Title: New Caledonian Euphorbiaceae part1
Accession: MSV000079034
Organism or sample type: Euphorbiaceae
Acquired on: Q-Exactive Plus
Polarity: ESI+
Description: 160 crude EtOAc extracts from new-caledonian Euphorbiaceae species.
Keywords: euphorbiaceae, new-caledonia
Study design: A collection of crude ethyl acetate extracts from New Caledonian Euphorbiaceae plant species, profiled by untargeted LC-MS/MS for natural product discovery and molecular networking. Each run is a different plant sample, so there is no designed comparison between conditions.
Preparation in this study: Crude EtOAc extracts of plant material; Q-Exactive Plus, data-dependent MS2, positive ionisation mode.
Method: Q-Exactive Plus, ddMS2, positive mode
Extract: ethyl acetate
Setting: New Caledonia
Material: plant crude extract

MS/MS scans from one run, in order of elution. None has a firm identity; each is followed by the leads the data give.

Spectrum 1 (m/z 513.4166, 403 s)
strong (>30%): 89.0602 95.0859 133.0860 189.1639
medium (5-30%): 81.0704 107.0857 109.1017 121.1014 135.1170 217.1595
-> Low-mass fragments fit 109.1017 C8H13+, 107.0857 C8H11+, 95.0859 C7H11+, 89.0602 C4H9O2+, 81.0704 C6H9+. Often a marker: 89.0602 (polyethylene glycol unit); isomers are possible.

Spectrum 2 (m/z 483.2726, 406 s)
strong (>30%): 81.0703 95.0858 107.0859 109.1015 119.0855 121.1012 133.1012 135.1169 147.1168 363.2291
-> Low-mass fragments fit 119.0855 C9H11+, 109.1015 C8H13+, 107.0859 C8H11+, 95.0858 C7H11+, 81.0703 C6H9+.

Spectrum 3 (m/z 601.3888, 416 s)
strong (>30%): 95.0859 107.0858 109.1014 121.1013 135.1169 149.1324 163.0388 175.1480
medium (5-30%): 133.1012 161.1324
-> Low-mass fragments fit 109.1014 C8H13+, 107.0858 C8H11+, 95.0859 C7H11+.

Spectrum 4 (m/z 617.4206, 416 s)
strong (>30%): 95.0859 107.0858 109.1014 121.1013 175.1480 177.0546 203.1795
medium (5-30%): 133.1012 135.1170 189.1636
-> Low-mass fragments fit 109.1014 C8H13+, 107.0858 C8H11+, 95.0859 C7H11+.

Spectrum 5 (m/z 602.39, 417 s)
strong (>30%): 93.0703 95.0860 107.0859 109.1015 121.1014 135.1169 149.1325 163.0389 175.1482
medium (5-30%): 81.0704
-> Low-mass fragments fit 109.1015 C8H13+, 107.0859 C8H11+, 95.0860 C7H11+, 93.0703 C7H9+, 81.0704 C6H9+.

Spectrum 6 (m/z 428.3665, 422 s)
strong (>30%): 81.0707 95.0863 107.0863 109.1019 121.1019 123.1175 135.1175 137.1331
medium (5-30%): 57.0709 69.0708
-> Low-mass fragments fit 137.1331 C10H17+, 109.1019 C8H13+, 107.0863 C8H11+, 95.0863 C7H11+.

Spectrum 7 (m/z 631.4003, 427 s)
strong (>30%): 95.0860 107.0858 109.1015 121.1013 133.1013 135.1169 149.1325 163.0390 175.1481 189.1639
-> Low-mass fragments fit 109.1015 C8H13+, 107.0858 C8H11+, 95.0860 C7H11+.

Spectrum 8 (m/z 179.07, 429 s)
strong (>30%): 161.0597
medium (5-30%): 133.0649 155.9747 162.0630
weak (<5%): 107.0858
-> Not annotated.
